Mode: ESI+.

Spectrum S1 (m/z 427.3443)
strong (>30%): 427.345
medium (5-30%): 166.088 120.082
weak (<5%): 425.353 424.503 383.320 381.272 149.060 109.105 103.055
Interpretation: Low-mass fragments fit 120.082 C8H10N+, 103.055 C8H7+. Commonly read as 120.082 (phenylalanine immonium), though other structures fit. No formula scored well. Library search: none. RT = 8.5 min

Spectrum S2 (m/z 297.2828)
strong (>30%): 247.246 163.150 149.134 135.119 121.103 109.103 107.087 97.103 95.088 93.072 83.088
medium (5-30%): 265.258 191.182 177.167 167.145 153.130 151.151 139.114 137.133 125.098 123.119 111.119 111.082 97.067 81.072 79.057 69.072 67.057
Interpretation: Losses from the precursor: CH4O to 265.258. No formula scored well. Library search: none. RT = 8.1 min

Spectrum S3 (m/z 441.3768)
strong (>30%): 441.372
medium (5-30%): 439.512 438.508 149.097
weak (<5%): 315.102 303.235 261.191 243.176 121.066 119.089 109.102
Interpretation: Low-mass fragments fit 149.097 C10H13O+, 121.066 C8H9O+, 109.102 C8H13+. No formula scored well. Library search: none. RT = 8.8 min

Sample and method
Sample origin: Homo sapiens
Instrument: maXis
Preparation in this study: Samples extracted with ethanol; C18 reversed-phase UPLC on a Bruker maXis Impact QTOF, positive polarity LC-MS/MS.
This injection: material: feces; method: C18 RP-UPLC maXis Impact positive mode; clinical group: healthy late preterm infant
